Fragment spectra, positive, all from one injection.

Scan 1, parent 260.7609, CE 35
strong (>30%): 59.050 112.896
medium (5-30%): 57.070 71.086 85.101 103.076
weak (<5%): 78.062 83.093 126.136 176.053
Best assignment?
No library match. No formula scored well. The spectrum may be mixed. Eluted at 22.2 min.

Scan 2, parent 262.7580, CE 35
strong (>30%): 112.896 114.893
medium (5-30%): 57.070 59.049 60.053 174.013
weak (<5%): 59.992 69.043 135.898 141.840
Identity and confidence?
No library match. No formula scored well. Eluted at 22.2 min.

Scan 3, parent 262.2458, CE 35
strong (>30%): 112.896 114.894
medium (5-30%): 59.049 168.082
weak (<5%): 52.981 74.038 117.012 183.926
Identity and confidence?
Composition C15H33O3+; not identified further. What was isolated is the M+1 isotope of that ion. The spectrum may be mixed. Eluted at 22.2 min.

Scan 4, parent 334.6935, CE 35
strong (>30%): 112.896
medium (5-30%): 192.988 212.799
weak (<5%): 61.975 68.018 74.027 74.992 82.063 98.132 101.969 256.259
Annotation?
Likely inorganic or metal-containing ion. Eluted at 22.2 min.

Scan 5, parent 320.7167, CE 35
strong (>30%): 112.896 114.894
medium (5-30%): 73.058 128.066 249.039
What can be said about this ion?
Likely inorganic or metal-containing ion. Eluted at 22.2 min.

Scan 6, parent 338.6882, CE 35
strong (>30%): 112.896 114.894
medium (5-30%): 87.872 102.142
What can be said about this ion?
Likely inorganic or metal-containing ion. Eluted at 22.2 min.

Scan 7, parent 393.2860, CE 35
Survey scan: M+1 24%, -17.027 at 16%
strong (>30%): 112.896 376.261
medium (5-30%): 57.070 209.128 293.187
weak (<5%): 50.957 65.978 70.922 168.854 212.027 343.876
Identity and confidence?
Tentative composition C21H37N4O3+. A better scan would help confirm this. Eluted at 22.2 min.
Assigned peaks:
- 57.070: C4H9+
- 293.187: C16H25N2O3+ (loss of C5H12N2)
- 376.261: C21H34N3O3+ (loss of NH3)

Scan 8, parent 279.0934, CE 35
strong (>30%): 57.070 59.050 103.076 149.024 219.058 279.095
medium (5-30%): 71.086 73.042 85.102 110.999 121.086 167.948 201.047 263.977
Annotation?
Tentative composition C18H16OP+. The spectrum may be mixed. Eluted at 22.2 min.

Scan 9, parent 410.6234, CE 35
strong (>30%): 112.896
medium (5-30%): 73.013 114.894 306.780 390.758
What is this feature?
Likely inorganic or metal-containing ion. Eluted at 22.2 min.

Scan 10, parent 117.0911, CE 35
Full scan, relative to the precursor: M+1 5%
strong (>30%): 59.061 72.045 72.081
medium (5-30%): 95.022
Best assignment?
Composition C6H13O2+; not identified further. May be an in-source fragment. Some main peaks are unassigned, so the spectrum may be mixed. Eluted at 22.2 min.

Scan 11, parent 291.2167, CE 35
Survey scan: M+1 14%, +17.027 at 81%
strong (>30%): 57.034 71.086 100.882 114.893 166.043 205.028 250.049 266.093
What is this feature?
Tentative composition C15H31O5+. Some main peaks are unassigned, so the spectrum may be mixed. Eluted at 22.2 min.

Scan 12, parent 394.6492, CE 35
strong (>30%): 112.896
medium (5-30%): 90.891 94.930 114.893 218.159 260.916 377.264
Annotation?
Likely inorganic or metal-containing ion. A better scan would help confirm this. Eluted at 22.2 min.

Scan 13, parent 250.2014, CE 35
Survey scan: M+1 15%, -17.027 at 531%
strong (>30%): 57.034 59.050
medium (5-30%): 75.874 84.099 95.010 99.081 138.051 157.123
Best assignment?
Tentative composition C12H28NO4+. Eluted at 22.2 min.
Ranked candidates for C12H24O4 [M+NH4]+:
- C=CCOCC(C)OCC(C)OCC(C)O (0.31)
- 2-[2-(2-prop-2-enoxypropoxy)propoxy]propan-1-ol, C=CCOC(C)COC(C)COC(C)CO (0.05)
- something else (0.64)
Assigned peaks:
- 57.034: C3H5O+ (loss of C9H23NO3)
- 59.050: C3H7O+ (loss of C9H21NO3)
- 99.081: C6H11O+ (loss of C6H17NO3)
- 157.123: C9H17O2+ (loss of C3H11NO2)

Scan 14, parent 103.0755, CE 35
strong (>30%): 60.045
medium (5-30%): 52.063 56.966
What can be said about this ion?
C5H11O2+; most likely C5H10O2 as [M+H]+. No structure assigned. Some main peaks are unassigned, so the spectrum may be mixed. Eluted at 22.2 min.

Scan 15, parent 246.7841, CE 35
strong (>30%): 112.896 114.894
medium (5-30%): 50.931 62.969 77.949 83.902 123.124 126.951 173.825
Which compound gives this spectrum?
Likely inorganic or metal-containing ion. A better scan would help confirm this. Eluted at 22.2 min.

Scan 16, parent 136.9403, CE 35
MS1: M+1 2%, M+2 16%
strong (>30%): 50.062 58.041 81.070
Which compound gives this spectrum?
Likely inorganic or metal-containing ion. A better scan would help confirm this. Eluted at 22.3 min.

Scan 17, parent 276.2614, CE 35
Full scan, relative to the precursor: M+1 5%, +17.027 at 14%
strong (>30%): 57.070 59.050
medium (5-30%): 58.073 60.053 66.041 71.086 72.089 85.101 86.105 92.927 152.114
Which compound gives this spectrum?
C16H35O3+; most likely C16H34O3 as [M+H]+. No structure assigned. What was isolated is the M+1 isotope of that ion. Eluted at 22.3 min.

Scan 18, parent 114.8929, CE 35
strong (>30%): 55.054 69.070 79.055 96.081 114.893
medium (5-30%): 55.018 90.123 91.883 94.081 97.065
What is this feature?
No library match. No formula scored well. Eluted at 22.3 min.

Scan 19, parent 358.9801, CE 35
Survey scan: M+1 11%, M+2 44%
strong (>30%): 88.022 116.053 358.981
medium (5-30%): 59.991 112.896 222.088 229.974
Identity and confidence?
Probably not a sample metabolite as such: aluminium adduct ion, AlC15H8O7S+. Eluted at 22.3 min.

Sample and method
Organism or sample type: Vibrio cholerae
MS platform: Thermo Fusion Orbitrap
Material: bacterial cells
Strain: N16961 background
Method: hilic pos
Run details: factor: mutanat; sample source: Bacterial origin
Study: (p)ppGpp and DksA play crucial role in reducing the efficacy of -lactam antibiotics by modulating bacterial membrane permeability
